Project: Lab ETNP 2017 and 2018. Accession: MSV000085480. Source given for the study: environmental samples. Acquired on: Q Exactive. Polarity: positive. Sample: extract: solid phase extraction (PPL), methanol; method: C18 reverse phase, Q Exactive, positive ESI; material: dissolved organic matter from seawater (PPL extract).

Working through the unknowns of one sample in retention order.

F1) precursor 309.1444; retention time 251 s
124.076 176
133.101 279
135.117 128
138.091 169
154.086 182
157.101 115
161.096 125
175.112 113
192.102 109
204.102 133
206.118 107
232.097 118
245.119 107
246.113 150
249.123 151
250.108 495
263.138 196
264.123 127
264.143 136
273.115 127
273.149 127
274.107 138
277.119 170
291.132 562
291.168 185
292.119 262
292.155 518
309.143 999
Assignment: Ion formula probably C15H21N2O5+.
Fragment ions: 124.076: C7H10NO+ (C8H11NO4 lost); 133.101: C10H13+ (C5H8N2O5 lost); 135.117: C10H15+ (C5H6N2O5 lost); 138.091: C8H12NO+ (C7H9NO4 lost); 154.086: C8H12NO2+ (C7H9NO3 lost); 157.101: C12H13+ (C3H8N2O5 lost); 161.096: C11H13O+ (C4H8N2O4 lost); 175.112: C12H15O+ (C3H6N2O4 lost); 192.102: C11H14NO2+ (C4H7NO3 lost); 204.102: C12H14NO2+ (C3H7NO3 lost); 206.118: C12H16NO2+ (C3H5NO3 lost); 232.097: C13H14NO3+ (C2H7NO2 lost); 246.113: C14H16NO3+ (CH5NO2 lost); 249.123: C13H17N2O3+ (C2H4O2 lost); 250.108: C13H16NO4+ (C2H5NO lost); 264.123: C14H18NO4+ (CH3NO lost); 274.107: C15H16NO4+ (H2O + NH3 lost); 277.119: C14H17N2O4+ (CH4O lost); 309.143: precursor

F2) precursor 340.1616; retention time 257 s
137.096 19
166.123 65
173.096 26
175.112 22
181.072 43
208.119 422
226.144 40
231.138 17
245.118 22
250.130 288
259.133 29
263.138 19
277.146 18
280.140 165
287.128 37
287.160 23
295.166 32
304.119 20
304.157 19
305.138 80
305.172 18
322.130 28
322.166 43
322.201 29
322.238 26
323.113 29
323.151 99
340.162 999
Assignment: Mass differences fit C2H4O2 to 280.140, C5H8O4 to 208.119. Low-mass fragments fit 166.123 C10H16NO+.

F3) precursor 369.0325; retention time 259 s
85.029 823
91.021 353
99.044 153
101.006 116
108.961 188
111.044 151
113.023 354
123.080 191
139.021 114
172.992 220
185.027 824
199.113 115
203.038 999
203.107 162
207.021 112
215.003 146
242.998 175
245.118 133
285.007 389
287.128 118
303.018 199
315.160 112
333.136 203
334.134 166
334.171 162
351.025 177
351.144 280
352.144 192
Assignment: Ion formula probably C14H19Cl2O5S+.
Fragment ions: 85.029: C4H5O2+; 91.021: C3H7OS+; 99.044: C5H7O2+; 101.006: C4H5OS+; 108.961: C3H3Cl2+; 111.044: C6H7O2+; 113.023: C5H5O3+; 123.080: C8H11O+; 139.021: C7H7OS+; 172.992: C8H7Cl2+ (C6H12O5S lost); 185.027: C8H9O3S+ (C6H10Cl2O2 lost); 199.113: C14H15O+ (H4Cl2O4S lost); 203.038: C8H11O4S+ (C6H8Cl2O lost); 203.107: C13H15O2+ (CH4Cl2O3S lost); 207.021: C11H8ClO2+ (C3H11ClO3S lost); 215.003: C10H9Cl2O+ (C4H10O4S lost); 242.998: C11H9Cl2O2+ (C3H10O3S lost); 285.007: C13H11Cl2O3+ (CH8O2S lost); 303.018: C13H13Cl2O4+ (CH6OS lost)

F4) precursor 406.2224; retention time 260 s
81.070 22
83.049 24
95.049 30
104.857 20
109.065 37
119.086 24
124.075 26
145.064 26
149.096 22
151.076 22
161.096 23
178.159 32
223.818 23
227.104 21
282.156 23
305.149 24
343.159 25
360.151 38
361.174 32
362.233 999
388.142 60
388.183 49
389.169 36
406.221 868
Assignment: Ion formula probably C22H32NO6+.
Fragment ions: 362.233: C21H32NO4+ (CO2 lost); 406.221: precursor

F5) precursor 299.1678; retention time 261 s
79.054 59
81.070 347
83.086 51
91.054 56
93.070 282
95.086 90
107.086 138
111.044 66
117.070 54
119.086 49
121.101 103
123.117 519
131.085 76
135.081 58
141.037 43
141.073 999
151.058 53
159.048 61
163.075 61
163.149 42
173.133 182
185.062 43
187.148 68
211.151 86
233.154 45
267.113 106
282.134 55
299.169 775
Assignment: Ion formula probably C16H27O3S+. This scan alone may not settle the call.
Fragment ions: 79.054: C6H7+; 81.070: C6H9+; 83.086: C6H11+; 91.054: C7H7+; 93.070: C7H9+; 95.086: C7H11+; 107.086: C8H11+ (C8H16O3S lost); 111.044: C6H7O2+ (C10H20OS lost); 117.070: C9H9+ (C7H18O3S lost); 119.086: C9H11+ (C7H16O3S lost); 121.101: C9H13+ (C7H14O3S lost); 123.117: C9H15+ (C7H12O3S lost); 131.085: C10H11+ (C6H16O3S lost); 135.081: C9H11O+ (C7H16O2S lost); 141.037: C7H9OS+ (C9H18O2 lost); 141.073: C8H13S+ (C8H14O3 lost); 151.058: C9H11S+ (C7H16O3 lost); 159.048: C7H11O2S+ (C9H16O lost); 163.075: C10H11O2+ (C6H16OS lost); 163.149: C12H19+ (C4H8O3S lost); 173.133: C13H17+ (C3H10O3S lost); 185.062: C9H13O2S+ (C7H14O lost); 187.148: C14H19+ (C2H8O3S lost); 211.151: C13H23S+ (C3H4O3 lost); 233.154: C15H21O2+ (CH6OS lost); 299.169: precursor

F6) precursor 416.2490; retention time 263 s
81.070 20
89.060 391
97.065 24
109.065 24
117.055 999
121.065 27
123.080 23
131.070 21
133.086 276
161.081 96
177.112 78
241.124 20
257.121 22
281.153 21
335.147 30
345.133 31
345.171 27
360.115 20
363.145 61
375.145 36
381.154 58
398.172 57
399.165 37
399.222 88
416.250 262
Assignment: [M+NH4]+ of C17H34O10; a weak lead is COC(=O)COCCOCCOCCOCCOCCOCCOCCO or something close to it. Likely class: Carboxylic acids and derivatives.
Fragment ions: 89.060: C4H9O2+; 117.055: C5H9O3+; 133.086: C6H13O3+; 161.081: C7H13O4+; 177.112: C8H17O4+; 399.222: C17H35O10+ (NH3 lost); 416.250: precursor
Ranked candidates for C17H34O10 [M+NH4]+: 38% COC(=O)COCCOCCOCCOCCOCCOCCOCCO; 62% other

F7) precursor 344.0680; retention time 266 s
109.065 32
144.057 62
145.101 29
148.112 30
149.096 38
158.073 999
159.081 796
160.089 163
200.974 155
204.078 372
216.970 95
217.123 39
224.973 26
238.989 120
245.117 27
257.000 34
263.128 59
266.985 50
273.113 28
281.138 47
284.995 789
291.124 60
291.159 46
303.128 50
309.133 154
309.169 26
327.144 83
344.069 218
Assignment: Probably not a sample metabolite as such: calcium adduct ion, CaC9H22NO8S+.

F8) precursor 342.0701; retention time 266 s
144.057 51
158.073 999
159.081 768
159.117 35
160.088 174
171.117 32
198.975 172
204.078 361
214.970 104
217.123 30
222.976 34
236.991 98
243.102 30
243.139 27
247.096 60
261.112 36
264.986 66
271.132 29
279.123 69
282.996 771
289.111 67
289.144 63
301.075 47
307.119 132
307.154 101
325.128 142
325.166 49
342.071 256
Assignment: Ion formula probably C15H21BrNO3+.
Fragment ions: 158.073: C11H10O+•; 159.081: C11H11O+ (C4H10BrNO2 lost); 160.088: C11H12O+•; 198.975: C8H8BrO+ (C7H13NO2 lost); 204.078: C12H12O3+•; 214.970: C8H8BrO2+ (C7H13NO lost); 236.991: C11H10BrO+ (C4H11NO2 lost); 264.986: C12H10BrO2+ (C3H11NO lost); 282.996: C12H12BrO3+ (C3H9N lost); 342.071: precursor

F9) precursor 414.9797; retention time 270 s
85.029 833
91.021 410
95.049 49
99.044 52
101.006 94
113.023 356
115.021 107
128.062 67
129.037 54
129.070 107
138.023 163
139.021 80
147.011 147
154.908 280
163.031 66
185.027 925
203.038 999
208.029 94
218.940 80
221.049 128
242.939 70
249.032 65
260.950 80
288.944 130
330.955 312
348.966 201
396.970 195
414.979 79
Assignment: Mass differences fit H2O to 396.970. Low-mass fragments fit 129.070 C10H9+, 113.023 C5H5O3+, 99.044 C5H7O2+, 85.029 C4H5O2+. Tentative formulas, best first: C17H13Cl2O6S+, score 0.13.

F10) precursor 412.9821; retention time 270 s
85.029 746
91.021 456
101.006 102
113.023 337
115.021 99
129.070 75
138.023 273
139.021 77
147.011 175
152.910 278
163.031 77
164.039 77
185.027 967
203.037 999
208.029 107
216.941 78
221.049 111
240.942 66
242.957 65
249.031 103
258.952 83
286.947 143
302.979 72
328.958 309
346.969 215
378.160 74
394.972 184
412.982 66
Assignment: Likely metal adduct ion.

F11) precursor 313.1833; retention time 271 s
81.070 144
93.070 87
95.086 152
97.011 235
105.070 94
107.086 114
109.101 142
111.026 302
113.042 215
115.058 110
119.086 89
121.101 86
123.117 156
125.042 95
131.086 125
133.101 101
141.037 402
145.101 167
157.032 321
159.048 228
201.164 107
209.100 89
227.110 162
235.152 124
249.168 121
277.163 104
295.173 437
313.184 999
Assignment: Ion formula probably C17H29O3S+.
Fragment ions: 81.070: C6H9+; 93.070: C7H9+; 95.086: C7H11+; 97.011: C5H5S+; 105.070: C8H9+; 107.086: C8H11+; 109.101: C8H13+; 111.026: C6H7S+; 113.042: C6H9S+; 115.058: C6H11S+ (C11H18O3 lost); 119.086: C9H11+ (C8H18O3S lost); 121.101: C9H13+ (C8H16O3S lost); 123.117: C9H15+ (C8H14O3S lost); 125.042: C7H9S+ (C10H20O3 lost); 131.086: C10H11+ (C7H18O3S lost); 133.101: C10H13+ (C7H16O3S lost); 141.037: C7H9OS+ (C10H20O2 lost); 145.101: C11H13+ (C6H16O3S lost); 157.032: C7H9O2S+ (C10H20O lost); 159.048: C7H11O2S+ (C10H18O lost); 201.164: C15H21+ (C2H8O3S lost); 209.100: C12H17OS+ (C5H12O2 lost); 227.110: C12H19O2S+ (C5H10O lost); 235.152: C15H23S+ (C2H6O3 lost); 249.168: C16H25S+ (CH2O2 + H2O lost); 277.163: C17H25OS+ (2 H2O lost); 295.173: C17H27O2S+ (H2O lost); 313.184: precursor

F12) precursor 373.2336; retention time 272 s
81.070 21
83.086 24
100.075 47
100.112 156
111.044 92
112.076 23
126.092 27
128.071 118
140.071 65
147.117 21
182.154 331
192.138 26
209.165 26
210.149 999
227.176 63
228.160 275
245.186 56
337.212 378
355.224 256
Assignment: [M+H]+ of C18H32N2O6, probably O=C(O)CCCCC(=O)NCCCCCCNC(=O)CCCCC(=O)O.
Fragment ions: 100.075: C5H10NO+; 100.112: C6H14N+; 111.044: C6H7O2+; 128.071: C6H10NO2+; 140.071: C7H10NO2+; 182.154: C11H20NO+ (C7H13NO5 lost); 210.149: C12H20NO2+ (C6H13NO4 lost); 227.176: C12H23N2O2+ (C6H10O4 lost); 228.160: C12H22NO3+ (*CCCCCCNC(=O)CCCCC(=O)O); 245.186: C12H25N2O3+ (*NCCCCCCNC(=O)CCCCC(=O)O); 337.212: C18H29N2O4+ (2 H2O lost); 355.224: C18H31N2O5+ (H2O lost)
Ranked candidates for C18H32N2O6 [M+H]+: 74% O=C(O)CCCCC(=O)NCCCCCCNC(=O)CCCCC(=O)O; 26% other

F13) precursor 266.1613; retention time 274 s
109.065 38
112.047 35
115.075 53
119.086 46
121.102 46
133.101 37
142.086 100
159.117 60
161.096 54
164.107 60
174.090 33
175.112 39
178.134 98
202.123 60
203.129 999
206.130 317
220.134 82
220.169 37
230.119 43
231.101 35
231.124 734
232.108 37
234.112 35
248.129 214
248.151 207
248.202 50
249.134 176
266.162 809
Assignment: Ion C12H20N5O2+, likely [M+H]+ of C12H19N5O2; structure open.
Fragment ions: 115.075: C6H11O2+ (C6H9N5 lost); 119.086: C9H11+ (C3H9N5O2 lost); 121.102: C9H13+ (C3H7N5O2 lost); 142.086: C7H12NO2+ (C5H8N4 lost); 164.107: C10H14NO+ (C2H6N4O lost); 178.134: C10H16N3+ (C2H4N2O2 lost); 203.129: C11H15N4+ (CH5NO2 lost); 206.130: C11H16N3O+ (CH4N2O lost); 231.124: C12H15N4O+ (H2O + NH3 lost); 248.151: C12H18N5O+ (H2O lost); 249.134: C12H17N4O2+ (NH3 lost); 266.162: precursor

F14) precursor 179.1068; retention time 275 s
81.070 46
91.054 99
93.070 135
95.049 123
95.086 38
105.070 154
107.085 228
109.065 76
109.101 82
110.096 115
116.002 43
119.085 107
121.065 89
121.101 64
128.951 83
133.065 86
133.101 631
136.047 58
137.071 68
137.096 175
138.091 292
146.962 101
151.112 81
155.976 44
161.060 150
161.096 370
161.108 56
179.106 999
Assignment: Ion C11H15O2+, likely [M+H]+ of C11H14O2; structure open.
Fragment ions: 81.070: C6H9+ (C5H6O2 lost); 91.054: C7H7+ (C4H8O2 lost); 93.070: C7H9+ (C4H6O2 lost); 95.049: C6H7O+ (C5H8O lost); 95.086: C7H11+ (C4H4O2 lost); 105.070: C8H9+ (C3H6O2 lost); 107.085: C8H11+ (C3H4O2 lost); 109.065: C7H9O+ (C4H6O lost); 109.101: C8H13+ (C3H2O2 lost); 119.085: C9H11+ (C2H4O2 lost); 121.065: C8H9O+ (C3H6O lost); 121.101: C9H13+ (C2H2O2 lost); 133.065: C9H9O+ (C2H6O lost); 133.101: C10H13+ (CH2O2 lost); 137.096: C9H13O+ (C2H2O lost); 151.112: C10H15O+ (CO lost); 161.096: C11H13O+ (H2O lost); 179.106: precursor
Ranked candidates: 19% Loliolide, CC1(C)CC(O)CC2(C)OC(=O)C=C12 as [M+H-H2O]+; 4% 4a,7-dimethyl-6,8a-dihydro-5H-chromen-2-one, CC1=CC2OC(=O)C=CC2(C)CC1 as [M+H]+; 77% other

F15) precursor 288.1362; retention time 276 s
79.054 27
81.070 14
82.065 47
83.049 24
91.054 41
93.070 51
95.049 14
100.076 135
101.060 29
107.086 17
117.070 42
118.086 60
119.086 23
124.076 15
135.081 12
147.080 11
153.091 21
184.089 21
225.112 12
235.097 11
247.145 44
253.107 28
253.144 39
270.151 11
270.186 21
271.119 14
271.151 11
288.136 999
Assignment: Low-mass fragments fit 153.091 C9H13O2+, 135.081 C9H11O+, 124.076 C7H10NO+, 119.086 C9H11+, 118.086 C5H12NO2+, 117.070 C9H9+, 107.086 C8H11+, 101.060 C5H9O2+, 100.076 C5H10NO+, 95.049 C6H7O+, 93.070 C7H9+, 91.054 C7H7+, 83.049 C5H7O+, 82.065 C5H8N+, 81.070 C6H9+, 79.054 C6H7+.

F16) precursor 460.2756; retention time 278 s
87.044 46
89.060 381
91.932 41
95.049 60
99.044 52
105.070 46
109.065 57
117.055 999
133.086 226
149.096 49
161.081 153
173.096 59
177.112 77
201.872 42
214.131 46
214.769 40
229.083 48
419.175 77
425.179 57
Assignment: [M+NH4]+ of C19H38O11, probably COC(=O)COCCOCCOCCOCCOCCOCCOCCOCCO. Likely class: Carboxylic acids and derivatives.
Fragment ions: 87.044: C4H7O2+; 89.060: C4H9O2+ (*CCOCCO); 95.049: C6H7O+; 99.044: C5H7O2+; 105.070: C8H9+; 109.065: C7H9O+; 117.055: C5H9O3+; 133.086: C6H13O3+ (*CCOCCOCCO); 149.096: C10H13O+; 161.081: C7H13O4+; 173.096: C12H13O+; 177.112: C8H17O4+ (*CCOCCOCCOCCO)
Ranked candidates for C19H38O11 [M+NH4]+: 71% COC(=O)COCCOCCOCCOCCOCCOCCOCCOCCO; 5% O=C(O)CCOCCOCCOCCOCCOCCOCCOCCOCCO; 24% other

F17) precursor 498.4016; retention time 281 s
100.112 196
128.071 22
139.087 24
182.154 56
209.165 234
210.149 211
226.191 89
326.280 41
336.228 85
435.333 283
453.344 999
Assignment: Mass differences fit C2H7N to 453.344. Low-mass fragments fit 100.112 C6H14N+.

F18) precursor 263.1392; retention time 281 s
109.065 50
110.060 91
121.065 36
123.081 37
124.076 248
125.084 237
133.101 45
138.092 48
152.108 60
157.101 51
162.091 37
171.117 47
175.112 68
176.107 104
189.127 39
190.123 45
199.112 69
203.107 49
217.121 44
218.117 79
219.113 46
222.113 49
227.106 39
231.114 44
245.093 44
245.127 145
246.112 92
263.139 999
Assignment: Ion formula probably C14H19N2O3+.
Fragment ions: 109.065: C7H9O+ (C7H10N2O2 lost); 110.060: C6H8NO+ (C8H11NO2 lost); 121.065: C8H9O+ (C6H10N2O2 lost); 123.081: C8H11O+ (C6H8N2O2 lost); 124.076: C7H10NO+ (C7H9NO2 lost); 133.101: C10H13+ (C4H6N2O3 lost); 138.092: C8H12NO+ (C6H7NO2 lost); 152.108: C9H14NO+ (C5H5NO2 lost); 157.101: C12H13+ (C2H6N2O3 lost); 162.091: C10H12NO+ (C4H7NO2 lost); 171.117: C13H15+ (CH4N2O3 lost); 175.112: C12H15O+ (C2H4N2O2 lost); 176.107: C11H14NO+ (C3H5NO2 lost); 189.127: C13H17O+ (CH2N2O2 lost); 190.123: C12H16NO+ (C2H3NO2 lost); 203.107: C13H15O2+ (CH4N2O lost); 218.117: C13H16NO2+ (CH3NO lost); 219.113: C12H15N2O2+ (C2H4O lost); 222.113: C12H16NO3+ (C2H3N lost); 231.114: C13H15N2O2+ (CH4O lost); 246.112: C14H16NO3+ (NH3 lost); 263.139: precursor

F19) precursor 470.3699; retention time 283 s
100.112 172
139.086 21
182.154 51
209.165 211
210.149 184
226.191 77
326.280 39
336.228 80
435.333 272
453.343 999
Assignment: Tentatively O=C1CCCCC(=O)NCCCCCCNC(=O)CCCCC(=O)NCCCCCCN1 (C24H44N4O4, [M+NH4]+). Likely class: Lactams.
Fragment ions: 100.112: C6H14N+; 182.154: C11H20NO+; 209.165: C12H21N2O+; 210.149: C12H20NO2+; 226.191: C12H24N3O+; 435.333: C24H43N4O3+ (H2O + NH3 lost); 453.343: C24H45N4O4+ (NH3 lost)
Ranked candidates for C24H44N4O4 [M+NH4]+: 68% O=C1CCCCC(=O)NCCCCCCNC(=O)CCCCC(=O)NCCCCCCN1; 32% other
